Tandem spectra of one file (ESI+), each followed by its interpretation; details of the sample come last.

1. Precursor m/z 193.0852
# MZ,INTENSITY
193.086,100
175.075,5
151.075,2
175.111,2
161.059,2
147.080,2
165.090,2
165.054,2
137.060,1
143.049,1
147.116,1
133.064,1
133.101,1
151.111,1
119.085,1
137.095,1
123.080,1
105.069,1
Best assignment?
C11H13O3+; most likely C11H12O3 as [M+H]+. No structure assigned. Confidence 0.78. Retention 4.9 min.
Peak assignments: 105.069 C8H9+ loss of C3H4O3; 119.085 C9H11+ loss of C2H2O3; 123.080 C8H11O+ loss of C3H2O2; 133.064 C9H9O+ loss of C2H4O2; 137.060 C8H9O2+ loss of C3H4O; 137.095 C9H13O+ loss of C2O2; 143.049 C10H7O+ loss of CH6O2; 147.080 C10H11O+ loss of CH2O2; 151.075 C9H11O2+ loss of C2H2O; 161.059 C10H9O2+ loss of CH4O; 165.054 C9H9O3+ loss of C2H4; 165.090 C10H13O2+ loss of CO; 175.075 C11H11O2+ loss of H2O; 193.086 precursor

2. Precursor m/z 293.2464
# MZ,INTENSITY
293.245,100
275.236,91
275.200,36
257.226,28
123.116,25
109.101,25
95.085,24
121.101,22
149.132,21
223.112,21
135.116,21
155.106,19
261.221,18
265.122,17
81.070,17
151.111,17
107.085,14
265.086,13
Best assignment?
Neutral losses: H2O to 275.236, CH4O to 261.221, 2 H2O to 257.226. By mass alone: 155.106 C9H15O2+, 151.111 C10H15O+, 149.132 C11H17+, 135.116 C10H15+, 123.116 C9H15+, 121.101 C9H13+, 109.101 C8H13+, 107.085 C8H11+, 95.085 C7H11+, 81.070 C6H9+. Retention 10.2 min.

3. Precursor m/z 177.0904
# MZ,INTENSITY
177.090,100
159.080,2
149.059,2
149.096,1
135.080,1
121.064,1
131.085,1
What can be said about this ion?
Composition C11H13O2+; not identified further. This scan alone may not settle the call. Confidence 0.98. Retention 5.3 min.
Peak assignments: 121.064 C8H9O+ loss of C3H4O; 131.085 C10H11+ loss of CH2O2; 135.080 C9H11O+ loss of C2H2O; 149.059 C9H9O2+ loss of C2H4; 149.096 C10H13O+ loss of CO; 159.080 C11H11O+ loss of H2O; 177.090 precursor

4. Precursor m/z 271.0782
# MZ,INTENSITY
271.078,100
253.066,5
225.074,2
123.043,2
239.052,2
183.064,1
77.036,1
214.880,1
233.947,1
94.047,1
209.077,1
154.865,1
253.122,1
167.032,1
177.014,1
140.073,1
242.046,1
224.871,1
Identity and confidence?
Tentative composition C10H16NaO7+. Retention 1.6 min.

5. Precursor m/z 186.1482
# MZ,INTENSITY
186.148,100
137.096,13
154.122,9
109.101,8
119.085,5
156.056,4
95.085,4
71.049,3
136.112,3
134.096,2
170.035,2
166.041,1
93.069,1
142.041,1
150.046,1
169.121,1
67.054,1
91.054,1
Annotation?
C10H20NO2+; most likely C10H19NO2 as [M+H]+. No structure assigned. Confidence 0.85. Retention 5.1 min.
Peak assignments: 67.054 C5H7+; 71.049 C4H7O+; 91.054 C7H7+ loss of C3H13NO2; 93.069 C7H9+ loss of C3H11NO2; 95.085 C7H11+ loss of C3H9NO2; 109.101 C8H13+ loss of C2H7NO2; 119.085 C9H11+ loss of CH9NO2; 134.096 C9H12N+ loss of CH8O2; 136.112 C9H14N+ loss of CH6O2; 137.096 C9H13O+ loss of CH7NO; 154.122 C9H16NO+ loss of CH4O; 169.121 C10H17O2+ loss of NH3; 186.148 precursor

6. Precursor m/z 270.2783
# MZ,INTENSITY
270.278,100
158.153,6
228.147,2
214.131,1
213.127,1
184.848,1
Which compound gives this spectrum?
C17H36NO+; most likely C17H35NO as [M+H]+. No structure assigned. Confidence 0.75. Retention 10.1 min.
Peak assignments: 158.153 C9H20NO+; 270.278 precursor

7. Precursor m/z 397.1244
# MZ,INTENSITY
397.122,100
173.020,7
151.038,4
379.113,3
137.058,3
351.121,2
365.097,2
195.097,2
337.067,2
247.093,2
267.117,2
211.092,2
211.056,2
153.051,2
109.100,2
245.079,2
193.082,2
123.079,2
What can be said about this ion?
Neutral losses: H2O to 379.113, CH4O to 365.097. By mass alone: 109.100 C8H13+. Retention 6.2 min.

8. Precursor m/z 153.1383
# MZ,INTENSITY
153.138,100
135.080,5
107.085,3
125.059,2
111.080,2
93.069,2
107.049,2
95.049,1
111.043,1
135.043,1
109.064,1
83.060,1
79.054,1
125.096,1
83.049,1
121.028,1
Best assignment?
Tentative composition C9H17N2+. Retention 3.1 min.

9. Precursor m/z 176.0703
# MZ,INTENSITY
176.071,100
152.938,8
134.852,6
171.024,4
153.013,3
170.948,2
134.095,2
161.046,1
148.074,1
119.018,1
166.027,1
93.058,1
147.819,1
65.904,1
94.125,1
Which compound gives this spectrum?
Tentative composition C10H10NO2+. Possibly formed in the source. Retention 0.7 min.

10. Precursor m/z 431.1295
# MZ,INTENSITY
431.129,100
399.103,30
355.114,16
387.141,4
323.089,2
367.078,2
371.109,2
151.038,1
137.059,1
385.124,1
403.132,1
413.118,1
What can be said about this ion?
Tentative composition C20H24NaO9+. Confidence 0.81. Retention 5.2 min.
Peak assignments: 151.038 C8H7O3+; 323.089 C19H15O5+; 355.114 C18H20NaO6+ loss of C2H4O3; 371.109 C18H20NaO7+ loss of C2H4O2; 387.141 C19H24NaO7+ loss of CO2; 399.103 C19H20NaO8+ loss of CH4O; 431.129 precursor

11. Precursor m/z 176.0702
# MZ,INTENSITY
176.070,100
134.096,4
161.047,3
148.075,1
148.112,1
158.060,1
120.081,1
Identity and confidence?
Composition C10H10NO2+; not identified further. Confidence 0.93. Retention 1.5 min.
Peak assignments: 120.081 C8H10N+ loss of C2O2; 148.075 C9H10NO+ loss of CO; 158.060 C10H8NO+ loss of H2O; 161.047 C9H7NO2+•; 176.070 precursor

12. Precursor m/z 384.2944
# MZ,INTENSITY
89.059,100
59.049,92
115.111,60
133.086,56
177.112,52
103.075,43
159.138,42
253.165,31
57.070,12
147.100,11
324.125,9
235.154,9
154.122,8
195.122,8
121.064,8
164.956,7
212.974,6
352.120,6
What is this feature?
C18H42NO7+; most likely C18H38O7 as [M+NH4]+. No structure assigned. Class: Organooxygen compounds. Confidence 0.90. Retention 6.7 min.
Peak assignments: 57.070 C4H9+; 59.049 C3H7O+; 89.059 C4H9O2+; 103.075 C5H11O2+; 115.111 C7H15O+; 121.064 C8H9O+; 133.086 C6H13O3+; 147.100 C7H15O3+; 154.122 C9H16NO+; 159.138 C9H19O2+; 177.112 C8H17O4+; 195.122 C8H19O5+

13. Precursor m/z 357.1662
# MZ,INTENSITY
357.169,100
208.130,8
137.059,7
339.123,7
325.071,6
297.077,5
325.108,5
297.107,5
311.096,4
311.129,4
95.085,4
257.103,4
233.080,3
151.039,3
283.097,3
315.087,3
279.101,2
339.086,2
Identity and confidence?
By mass alone: 95.085 C7H11+. Retention 6.4 min.

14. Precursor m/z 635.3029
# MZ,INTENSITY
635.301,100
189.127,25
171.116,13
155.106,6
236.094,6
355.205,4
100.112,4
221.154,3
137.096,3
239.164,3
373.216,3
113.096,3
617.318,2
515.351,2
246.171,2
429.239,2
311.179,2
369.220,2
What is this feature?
By mass alone: 171.116 C13H15+, 155.106 C9H15O2+, 137.096 C9H13O+, 113.096 C7H13O+, 100.112 C6H14N+. Retention 7.7 min.

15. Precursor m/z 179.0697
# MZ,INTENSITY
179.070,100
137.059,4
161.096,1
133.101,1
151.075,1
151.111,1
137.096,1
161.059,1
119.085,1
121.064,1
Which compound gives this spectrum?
C10H11O3+; most likely C10H10O3 as [M+H]+. No structure assigned. Confidence 0.90. Retention 3.9 min.
Peak assignments: 121.064 C8H9O+ loss of C2H2O2; 137.059 C8H9O2+ loss of C2H2O; 151.075 C9H11O2+ loss of CO; 161.059 C10H9O2+ loss of H2O; 179.070 precursor

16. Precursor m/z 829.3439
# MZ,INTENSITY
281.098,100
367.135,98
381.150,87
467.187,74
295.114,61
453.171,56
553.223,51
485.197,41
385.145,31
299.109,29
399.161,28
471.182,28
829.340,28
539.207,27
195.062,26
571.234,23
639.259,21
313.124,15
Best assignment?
Tentative composition C37H58NaO19+. Confidence 0.59. Retention 8.8 min.
Peak assignments: 195.062 C8H12NaO4+; 281.098 C12H18NaO6+; 295.114 C13H20NaO6+; 299.109 C12H20NaO7+; 313.124 C13H22NaO7+; 367.135 C16H24NaO8+; 381.150 C17H26NaO8+; 385.145 C16H26NaO9+; 399.161 C17H28NaO9+; 453.171 C20H30NaO10+; 467.187 C21H32NaO10+; 471.182 C20H32NaO11+; 485.197 C21H34NaO11+; 539.207 C24H36NaO12+; 553.223 C25H38NaO12+; 571.234 C25H40NaO13+; 639.259 C29H44NaO14+; 829.340 precursor

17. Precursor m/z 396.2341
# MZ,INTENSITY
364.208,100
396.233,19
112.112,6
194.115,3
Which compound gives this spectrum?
Tentative composition C19H35NNaO6+. Confidence 0.68. Retention 6.3 min.
Peak assignments: 112.112 C7H14N+; 364.208 C18H31NNaO5+ loss of CH4O; 396.233 precursor

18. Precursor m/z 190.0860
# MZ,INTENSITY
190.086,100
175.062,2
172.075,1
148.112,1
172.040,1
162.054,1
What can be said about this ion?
C11H12NO2+; most likely C11H11NO2 as [M+H]+. No structure assigned. Confidence 0.89. Retention 2.2 min.
Peak assignments: 162.054 C9H8NO2+ loss of C2H4; 172.075 C11H10NO+ loss of H2O; 175.062 C10H9NO2+•; 190.086 precursor

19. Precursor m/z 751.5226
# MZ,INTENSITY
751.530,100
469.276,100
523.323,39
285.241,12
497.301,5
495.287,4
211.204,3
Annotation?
Formula candidates: C43H76O8P+ 0.18. Retention 13.1 min.

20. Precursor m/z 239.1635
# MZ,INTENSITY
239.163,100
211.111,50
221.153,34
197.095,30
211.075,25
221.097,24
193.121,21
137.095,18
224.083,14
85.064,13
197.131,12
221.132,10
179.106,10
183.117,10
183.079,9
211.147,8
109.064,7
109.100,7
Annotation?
Composition C14H23O3+; not identified further. This scan alone may not settle the call. Retention 7.9 min.

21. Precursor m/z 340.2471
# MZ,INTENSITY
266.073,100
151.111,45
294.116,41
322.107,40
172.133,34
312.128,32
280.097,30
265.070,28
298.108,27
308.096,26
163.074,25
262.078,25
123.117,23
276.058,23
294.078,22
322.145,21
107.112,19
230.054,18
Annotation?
Tentative composition C19H34NO4+. Retention 6.3 min.

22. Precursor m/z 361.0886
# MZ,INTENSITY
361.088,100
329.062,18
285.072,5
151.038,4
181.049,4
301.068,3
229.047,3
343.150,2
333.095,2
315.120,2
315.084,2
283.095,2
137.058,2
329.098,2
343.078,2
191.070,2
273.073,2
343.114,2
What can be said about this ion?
Tentative composition C16H18NaO8+. Confidence 0.59. Retention 5.1 min.
Peak assignments: 137.058 C8H9O2+; 151.038 C8H7O3+; 181.049 C9H9O4+; 191.070 C11H11O3+; 229.047 C11H10NaO4+; 273.073 C13H14NaO5+ loss of C3H4O3; 285.072 C14H14NaO5+ loss of C2H4O3; 301.068 C14H14NaO6+ loss of C2H4O2; 315.084 C15H16NaO6+ loss of CH2O2; 329.062 C15H14NaO7+ loss of CH4O; 343.078 C16H16NaO7+ loss of H2O; 361.088 precursor

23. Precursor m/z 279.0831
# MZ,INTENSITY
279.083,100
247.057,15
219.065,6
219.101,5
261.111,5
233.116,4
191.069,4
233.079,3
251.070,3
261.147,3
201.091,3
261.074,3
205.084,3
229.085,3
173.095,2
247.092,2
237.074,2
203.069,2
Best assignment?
C12H16NaO6+; most likely C12H16O6 as [M+Na]+. No structure assigned. Retention 5.1 min.

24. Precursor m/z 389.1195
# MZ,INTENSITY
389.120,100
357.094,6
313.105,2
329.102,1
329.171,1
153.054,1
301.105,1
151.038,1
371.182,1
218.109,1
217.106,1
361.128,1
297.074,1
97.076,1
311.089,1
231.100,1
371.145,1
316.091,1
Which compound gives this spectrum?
Tentative composition C18H22NaO8+. Confidence 0.61. Retention 6.1 min.
Peak assignments: 151.038 C8H7O3+; 153.054 C8H9O3+; 217.106 C10H17O5+; 297.074 C17H13O5+ loss of CH9NaO3; 301.105 C17H17O5+ loss of CH5NaO3; 311.089 C16H16NaO5+ loss of C2H6O3; 313.105 C18H17O5+ loss of H5NaO3; 329.102 C18H17O6+ loss of H5NaO2; 357.094 C17H18NaO7+ loss of CH4O; 389.120 precursor

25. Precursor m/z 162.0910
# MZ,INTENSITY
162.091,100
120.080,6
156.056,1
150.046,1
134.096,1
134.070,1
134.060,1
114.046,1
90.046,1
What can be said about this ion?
C10H12NO+; most likely C10H11NO as [M+H]+. No structure assigned. Confidence 0.87. Retention 0.9 min.
Possible structures for C10H11NO [M+H]+ (probability): 11% 1,4-bis(ethenyl)-3H-azepin-2-one, C=CC1=CC=CN(C=C)C(=O)C1; 4% 2,4-dimethyl-5-[(1Z)-penta-1,3,4-trienyl]-1,3-oxazole, C=C=CC=Cc1oc(C)nc1C; 4% 1,3,4,7-tetrahydrocyclohepta[b]pyridin-2-one, O=C1CCC2=C(C=CCC=C2)N1; 3% 1-isocyanato-2,3,4-trimethylbenzene, Cc1ccc(N=C=O)c(C)c1C; 78% none of these
Peak assignments: 114.046 C9H6+•; 120.080 C8H10N+ loss of C2H2O; 134.060 C8H8NO+ loss of C2H4; 134.096 C9H12N+ loss of CO; 162.091 precursor

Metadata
Source given for the study: environmental samples
Instrument: LTQ Orbitrap Elite
This injection: material: sea spray aerosol on filter
Dataset: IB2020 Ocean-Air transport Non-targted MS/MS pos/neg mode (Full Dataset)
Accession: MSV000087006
